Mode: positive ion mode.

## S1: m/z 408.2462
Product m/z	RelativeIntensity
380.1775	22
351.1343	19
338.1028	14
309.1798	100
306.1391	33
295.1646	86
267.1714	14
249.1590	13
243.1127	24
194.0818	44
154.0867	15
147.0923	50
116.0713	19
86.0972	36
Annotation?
Ion formula probably C19H35N3NaO5+. Another ion of the same compound would help confirm this. Estimated probability 0.71. Observed at 613 s.

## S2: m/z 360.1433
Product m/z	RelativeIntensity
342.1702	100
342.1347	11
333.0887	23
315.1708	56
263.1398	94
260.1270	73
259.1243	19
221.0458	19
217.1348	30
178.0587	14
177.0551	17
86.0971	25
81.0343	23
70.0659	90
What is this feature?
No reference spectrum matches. No formula scored well. Precursor loses H2O to 342.1347. By mass alone: 86.0971 C5H12N+, 81.0343 C5H5O+, 70.0659 C4H8N+. Often a marker: 86.0971 (leucine or isoleucine immonium), 70.0659 (proline immonium); isomers are possible. Observed at 613 s.

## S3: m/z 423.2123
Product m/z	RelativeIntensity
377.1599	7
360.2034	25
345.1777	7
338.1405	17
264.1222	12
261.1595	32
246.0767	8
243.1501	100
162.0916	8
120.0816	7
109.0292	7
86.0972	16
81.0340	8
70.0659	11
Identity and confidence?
Ion formula probably C21H31N2O7+. Another ion of the same compound would help confirm this. Estimated probability 0.73. Observed at 613 s.

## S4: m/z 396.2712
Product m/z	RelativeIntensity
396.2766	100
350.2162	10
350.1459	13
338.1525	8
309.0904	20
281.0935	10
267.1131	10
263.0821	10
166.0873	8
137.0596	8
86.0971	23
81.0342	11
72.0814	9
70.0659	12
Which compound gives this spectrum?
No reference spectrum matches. No formula scored well. By mass alone: 166.0873 C9H12NO2+, 86.0971 C5H12N+, 81.0342 C5H5O+, 72.0814 C4H10N+, 70.0659 C4H8N+. Often a marker: 86.0971 (leucine or isoleucine immonium), 70.0659 (proline immonium); isomers are possible. Observed at 613 s.

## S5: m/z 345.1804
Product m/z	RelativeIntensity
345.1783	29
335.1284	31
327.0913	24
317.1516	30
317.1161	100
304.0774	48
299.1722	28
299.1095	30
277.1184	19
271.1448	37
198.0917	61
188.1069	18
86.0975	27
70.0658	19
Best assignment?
Ion formula probably C19H25N2O4+. The call may need more than this one scan. Observed at 613 s.

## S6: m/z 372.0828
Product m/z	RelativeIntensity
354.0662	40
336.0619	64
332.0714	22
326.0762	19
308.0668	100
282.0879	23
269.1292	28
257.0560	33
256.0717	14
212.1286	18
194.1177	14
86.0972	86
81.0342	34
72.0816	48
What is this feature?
Main product ions: 336.0619 C17H10N3O5+, 308.0668 C16H10N3O4+, 257.0560 C13H9N2O4+, 81.0342 C5H5O+. Ion formula probably C17H14N3O7+. Observed at 613 s.

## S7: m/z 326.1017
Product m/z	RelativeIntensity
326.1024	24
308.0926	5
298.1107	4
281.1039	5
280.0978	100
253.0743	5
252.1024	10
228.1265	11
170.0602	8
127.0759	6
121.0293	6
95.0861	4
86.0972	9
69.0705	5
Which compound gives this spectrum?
Assigned ions: 280.0978 C17H14NO3+, 252.1024 C16H14NO2+, 170.0602 C11H8NO+, 121.0293 C7H5O2+. C18H16NO5+; most likely C18H15NO5 as [M+H]+. No structure assigned. Estimated probability 0.82. Observed at 614 s.

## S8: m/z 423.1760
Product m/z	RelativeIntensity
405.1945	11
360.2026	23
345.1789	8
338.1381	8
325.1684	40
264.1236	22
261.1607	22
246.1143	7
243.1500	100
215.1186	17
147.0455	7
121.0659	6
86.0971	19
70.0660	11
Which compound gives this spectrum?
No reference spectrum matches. No formula scored well. By mass alone: 121.0659 C8H9O+, 86.0971 C5H12N+, 70.0660 C4H8N+. Often a marker: 86.0971 (leucine or isoleucine immonium); isomers are possible. Observed at 614 s.

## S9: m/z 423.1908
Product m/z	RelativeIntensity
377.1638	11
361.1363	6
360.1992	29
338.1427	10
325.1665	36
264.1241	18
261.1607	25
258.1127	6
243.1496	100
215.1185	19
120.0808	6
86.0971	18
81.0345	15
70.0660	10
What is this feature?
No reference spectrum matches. No formula scored well. By mass alone: 120.0808 C8H10N+, 86.0971 C5H12N+, 81.0345 C5H5O+, 70.0660 C4H8N+. Often a marker: 86.0971 (leucine or isoleucine immonium); isomers are possible. Observed at 614 s.

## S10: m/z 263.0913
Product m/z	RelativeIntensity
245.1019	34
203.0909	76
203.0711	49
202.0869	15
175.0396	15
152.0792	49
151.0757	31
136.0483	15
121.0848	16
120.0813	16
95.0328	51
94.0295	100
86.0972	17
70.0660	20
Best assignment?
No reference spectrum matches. No formula scored well. Precursor loses C2H4O2 to 203.0711. By mass alone: 120.0813 C8H10N+, 94.0295 C5H4NO+, 86.0972 C5H12N+, 70.0660 C4H8N+. Often a marker: 120.0813 (phenylalanine immonium), 86.0972 (leucine or isoleucine immonium), 70.0660 (proline immonium); isomers are possible. Observed at 614 s.

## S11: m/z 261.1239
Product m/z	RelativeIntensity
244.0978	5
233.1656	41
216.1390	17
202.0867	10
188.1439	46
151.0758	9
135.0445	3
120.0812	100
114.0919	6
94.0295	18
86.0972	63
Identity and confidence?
Fragments: 202.0867 C12H12NO2+, 151.0758 C9H11O2+, 120.0812 C8H10N+, 114.0919 C6H12NO+, 94.0295 C5H4NO+, 86.0972 C5H12N+. Tentatively cyclo(tyrosyl-prolyl), O=C1NC(Cc2ccc(O)cc2)C(=O)N2CCCC12 or a related isomer (C14H16N2O3, [M+H]+). Likely class: Carboxylic acids and derivatives. Estimated probability 0.65. Observed at 614 s.
Possible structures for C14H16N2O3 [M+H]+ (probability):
  cyclo(tyrosyl-prolyl), O=C1NC(Cc2ccc(O)cc2)C(=O)N2CCCC12, p=0.65
  cyclo(-L-Phe-D-6-Hyp), O=C1C(Cc2ccccc2)N=C(O)C2(O)CCCN12, p=0.17
  cyclo(Phe-4-Hyp), O=C1C(Cc2ccccc2)N=C(O)C2CC(O)CN12, p=0.05
  O=C1NC2CCCN(C2=O)C1Cc1ccc(O)cc1, p=0.04
  3S-hydroxylcyclo(S-Pro-S-Phe), O=C1NC(Cc2ccccc2)C(=O)N2C(O)CCC12, p=0.04
  none of these, p=0.05

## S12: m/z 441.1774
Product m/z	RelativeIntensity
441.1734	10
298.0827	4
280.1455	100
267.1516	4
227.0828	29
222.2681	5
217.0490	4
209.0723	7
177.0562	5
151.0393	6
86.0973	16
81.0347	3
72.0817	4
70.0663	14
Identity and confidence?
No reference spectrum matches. No formula scored well. By mass alone: 86.0973 C5H12N+. Often a marker: 86.0973 (leucine or isoleucine immonium); isomers are possible. Observed at 614 s.

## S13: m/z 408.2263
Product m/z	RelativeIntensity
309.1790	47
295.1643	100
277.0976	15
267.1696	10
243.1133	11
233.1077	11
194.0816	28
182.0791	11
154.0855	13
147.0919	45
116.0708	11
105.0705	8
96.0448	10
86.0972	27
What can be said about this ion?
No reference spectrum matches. No formula scored well. By mass alone: 147.0919 C9H11N2+, 116.0708 C5H10NO2+, 105.0705 C8H9+, 96.0448 C5H6NO+, 86.0972 C5H12N+. Often a marker: 86.0972 (leucine or isoleucine immonium); isomers are possible. Observed at 615 s.

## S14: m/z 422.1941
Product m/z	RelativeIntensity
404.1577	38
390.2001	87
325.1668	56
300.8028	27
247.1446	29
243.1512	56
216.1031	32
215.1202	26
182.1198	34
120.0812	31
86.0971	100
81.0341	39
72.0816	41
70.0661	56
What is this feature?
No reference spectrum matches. No formula scored well. By mass alone: 120.0812 C8H10N+, 86.0971 C5H12N+, 81.0341 C5H5O+, 72.0816 C4H10N+, 70.0661 C4H8N+. Often a marker: 120.0812 (phenylalanine immonium), 86.0971 (leucine or isoleucine immonium), 70.0661 (proline immonium); isomers are possible. Observed at 615 s.

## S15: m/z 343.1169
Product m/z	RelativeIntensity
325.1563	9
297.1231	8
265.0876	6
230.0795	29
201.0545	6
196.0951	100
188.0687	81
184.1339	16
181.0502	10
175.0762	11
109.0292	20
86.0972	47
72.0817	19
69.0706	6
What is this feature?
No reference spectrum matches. No formula scored well. By mass alone: 109.0292 C6H5O2+, 86.0972 C5H12N+, 72.0817 C4H10N+, 69.0706 C5H9+. Often a marker: 86.0972 (leucine or isoleucine immonium); isomers are possible. Observed at 615 s.

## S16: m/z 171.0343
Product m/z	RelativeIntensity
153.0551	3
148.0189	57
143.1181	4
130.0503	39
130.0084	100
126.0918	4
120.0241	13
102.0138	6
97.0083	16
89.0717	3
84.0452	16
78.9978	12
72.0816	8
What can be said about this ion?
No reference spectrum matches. No formula scored well. By mass alone: 84.0452 C4H6NO+. Often a marker: 84.0452 (glutamate or glutamine fragment); isomers are possible. Observed at 615 s.

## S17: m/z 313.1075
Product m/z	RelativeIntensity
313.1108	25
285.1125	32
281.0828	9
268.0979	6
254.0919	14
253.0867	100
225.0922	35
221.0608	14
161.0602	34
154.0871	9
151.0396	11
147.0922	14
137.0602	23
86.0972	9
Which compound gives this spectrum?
Assigned ions: 253.0867 C16H13O3+, 225.0922 C15H13O2+. C18H17O5+; most likely C18H16O5 as [M+H]+. No structure assigned. Estimated probability 0.86. Observed at 615 s.

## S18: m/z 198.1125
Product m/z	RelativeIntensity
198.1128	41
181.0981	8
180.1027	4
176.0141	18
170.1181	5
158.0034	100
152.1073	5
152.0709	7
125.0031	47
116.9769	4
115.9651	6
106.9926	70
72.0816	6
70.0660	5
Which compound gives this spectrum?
Ion formula probably C10H16NO3+. The call may need more than this one scan. Much of the strong signal is not assigned to this ion. Observed at 615 s.

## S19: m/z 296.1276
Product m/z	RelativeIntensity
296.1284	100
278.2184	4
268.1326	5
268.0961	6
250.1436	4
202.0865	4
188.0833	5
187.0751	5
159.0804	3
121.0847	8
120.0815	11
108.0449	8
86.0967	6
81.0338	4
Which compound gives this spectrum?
Ion formula probably C18H18NO3+. This scan alone may not settle the call. Observed at 616 s.

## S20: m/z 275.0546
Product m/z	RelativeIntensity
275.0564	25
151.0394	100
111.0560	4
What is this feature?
Ion formula probably C14H11O6+. Estimated probability 0.82. Observed at 616 s.

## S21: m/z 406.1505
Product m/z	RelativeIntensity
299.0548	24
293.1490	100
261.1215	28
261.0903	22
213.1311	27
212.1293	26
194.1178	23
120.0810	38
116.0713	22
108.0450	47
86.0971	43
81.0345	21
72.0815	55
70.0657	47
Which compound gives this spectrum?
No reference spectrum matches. No formula scored well. By mass alone: 120.0810 C8H10N+, 108.0450 C6H6NO+, 86.0971 C5H12N+, 72.0815 C4H10N+, 70.0657 C4H8N+. Often a marker: 120.0810 (phenylalanine immonium), 86.0971 (leucine or isoleucine immonium), 70.0657 (proline immonium); isomers are possible. Observed at 616 s.

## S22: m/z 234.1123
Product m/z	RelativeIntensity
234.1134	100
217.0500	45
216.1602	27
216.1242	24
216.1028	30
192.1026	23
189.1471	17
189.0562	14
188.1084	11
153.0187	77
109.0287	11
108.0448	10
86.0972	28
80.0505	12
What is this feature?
Fragment formulas: 216.1028 C13H14NO2+, 192.1026 C11H14NO2+, 189.0562 C11H9O3+, 86.0972 C5H12N+. Ion formula probably C13H16NO3+. Observed at 616 s.

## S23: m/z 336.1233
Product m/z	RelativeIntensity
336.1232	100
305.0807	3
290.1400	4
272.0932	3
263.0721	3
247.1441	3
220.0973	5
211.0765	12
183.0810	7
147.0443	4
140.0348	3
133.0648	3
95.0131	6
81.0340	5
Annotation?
Ion formula probably C20H18NO4+. Another ion of the same compound would help confirm this. Estimated probability 0.51. Observed at 616 s.

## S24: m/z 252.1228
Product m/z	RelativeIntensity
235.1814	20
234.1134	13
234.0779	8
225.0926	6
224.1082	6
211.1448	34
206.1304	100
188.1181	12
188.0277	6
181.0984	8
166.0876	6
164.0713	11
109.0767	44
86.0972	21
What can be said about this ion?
Main product ions: 234.1134 C13H16NO3+, 166.0876 C9H12NO2+, 164.0713 C9H10NO2+, 86.0972 C5H12N+. C13H18NO4+; most likely C13H17NO4 as [M+H]+. No structure assigned. Observed at 617 s.

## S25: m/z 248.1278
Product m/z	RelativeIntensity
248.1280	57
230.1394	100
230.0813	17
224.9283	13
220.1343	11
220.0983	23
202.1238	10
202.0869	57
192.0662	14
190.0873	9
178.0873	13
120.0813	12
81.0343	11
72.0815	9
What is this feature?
Peaks explained: 220.0983 C12H14NO3+, 202.0869 C12H12NO2+. C14H18NO3+; most likely C14H17NO3 as [M+H]+. No structure assigned. Estimated probability 0.80. Observed at 617 s.

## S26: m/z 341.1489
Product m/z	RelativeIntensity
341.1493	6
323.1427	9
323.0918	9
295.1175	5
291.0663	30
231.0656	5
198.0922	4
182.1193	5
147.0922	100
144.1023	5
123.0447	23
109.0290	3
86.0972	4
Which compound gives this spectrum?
Main product ions: 147.0922 C9H11N2+, 123.0447 C7H7O2+. Ion formula probably C19H21N2O4+. Estimated probability 0.67. Observed at 617 s.

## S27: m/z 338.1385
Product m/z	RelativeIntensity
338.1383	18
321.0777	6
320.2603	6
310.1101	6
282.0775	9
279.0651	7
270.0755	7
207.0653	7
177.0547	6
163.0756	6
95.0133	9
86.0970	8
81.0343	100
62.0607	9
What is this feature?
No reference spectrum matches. Formula candidates: C20H20NO4+ (62% of fragment height). Under C20H20NO4+: main product ions: 282.0775 C16H12NO4+, 81.0343 C5H5O+. Observed at 617 s.

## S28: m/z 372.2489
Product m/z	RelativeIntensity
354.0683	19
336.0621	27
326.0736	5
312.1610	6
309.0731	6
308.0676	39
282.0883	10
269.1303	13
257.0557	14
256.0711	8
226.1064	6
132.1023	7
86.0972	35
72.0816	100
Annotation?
Assigned ions: 86.0972 C5H12N+, 72.0816 C4H10N+. Ion formula probably C18H34N3O5+. Estimated probability 0.56. Observed at 617 s.

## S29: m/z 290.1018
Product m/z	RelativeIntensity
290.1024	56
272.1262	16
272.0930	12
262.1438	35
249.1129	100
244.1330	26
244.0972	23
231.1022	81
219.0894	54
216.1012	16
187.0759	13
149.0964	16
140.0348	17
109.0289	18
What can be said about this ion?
Fragment formulas: 244.0972 C14H14NO3+, 231.1022 C14H15O3+, 109.0289 C6H5O2+. C15H16NO5+; most likely C15H15NO5 as [M+H]+. No structure assigned. Estimated probability 0.82. Observed at 617 s.

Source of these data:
Source given for the study: cereal vinegar sediment (food)
MS platform: Q Exactive HF-X
Run details: method: positive mode, HSS T3, Q Exactive HF-X; material: cereal vinegar sediment; extract: 80% methanol
Study: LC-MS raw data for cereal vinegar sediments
